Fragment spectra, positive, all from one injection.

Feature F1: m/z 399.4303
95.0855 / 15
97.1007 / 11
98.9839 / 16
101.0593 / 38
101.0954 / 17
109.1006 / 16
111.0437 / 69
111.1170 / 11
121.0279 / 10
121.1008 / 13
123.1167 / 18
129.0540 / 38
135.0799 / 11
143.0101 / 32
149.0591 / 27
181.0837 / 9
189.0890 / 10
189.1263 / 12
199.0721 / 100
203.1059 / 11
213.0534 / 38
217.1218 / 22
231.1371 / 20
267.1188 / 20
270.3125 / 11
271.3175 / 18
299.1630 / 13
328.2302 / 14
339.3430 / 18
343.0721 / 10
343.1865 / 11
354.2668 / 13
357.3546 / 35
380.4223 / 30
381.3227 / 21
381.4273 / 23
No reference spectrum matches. Formula: undetermined. By mass alone: 123.1167 C9H15+, 121.1008 C9H13+, 111.1170 C8H15+, 109.1006 C8H13+, 97.1007 C7H13+, 95.0855 C7H11+. Elutes at 2285 s.

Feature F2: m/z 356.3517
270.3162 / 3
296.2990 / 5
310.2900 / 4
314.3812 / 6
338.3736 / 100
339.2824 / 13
Composition C22H46NO2+; not identified further. Some main peaks are unassigned, so the spectrum may be mixed. Elutes at 2211 s.

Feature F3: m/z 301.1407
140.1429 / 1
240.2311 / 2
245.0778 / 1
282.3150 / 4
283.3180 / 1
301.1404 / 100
Tentative composition C16H22NaO4+. Elutes at 2334 s.

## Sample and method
Organism or sample type: Homo sapiens
Instrument: LTQ Orbitrap Velos
This injection: material: primary lung fibroblasts; method: lipidomics LC-MS/MS, HSST3 column, positive mode; treatment: icMERS-CoV infection; time: 36 h
Dataset: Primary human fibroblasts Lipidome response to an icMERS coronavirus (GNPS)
